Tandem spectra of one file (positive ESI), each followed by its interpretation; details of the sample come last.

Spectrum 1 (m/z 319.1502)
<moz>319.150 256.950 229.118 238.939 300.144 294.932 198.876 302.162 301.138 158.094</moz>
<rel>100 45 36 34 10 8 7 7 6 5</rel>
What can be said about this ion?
Best ion formula, uncertain: C13H23N2O7+. This scan alone may not settle the call. tR 19 s.

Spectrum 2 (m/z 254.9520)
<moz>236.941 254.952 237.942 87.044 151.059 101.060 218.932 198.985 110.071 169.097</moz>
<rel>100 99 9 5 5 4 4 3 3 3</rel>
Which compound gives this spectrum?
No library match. No formula scored well. Precursor loses H2O to 236.941. tR 19 s.

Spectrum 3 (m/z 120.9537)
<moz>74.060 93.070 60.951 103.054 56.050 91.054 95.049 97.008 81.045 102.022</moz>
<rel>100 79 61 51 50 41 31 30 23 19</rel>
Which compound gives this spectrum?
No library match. No formula scored well. tR 19 s.

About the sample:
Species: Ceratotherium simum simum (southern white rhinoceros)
Acquired on: Q Exactive
Study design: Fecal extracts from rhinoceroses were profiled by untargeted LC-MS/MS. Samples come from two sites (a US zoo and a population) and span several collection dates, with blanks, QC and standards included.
Sample: health: healthy; method: C18 reverse phase, positive ESI, Q Exactive; material: feces; sex: female; setting: zoo; extract: methanol-water (1:1); latitude and longitude as deposited: 32.88 N, 117.23 W
Title: SD Zoo - Rhino fecal samples 2019
Keywords: Rhino, fecal
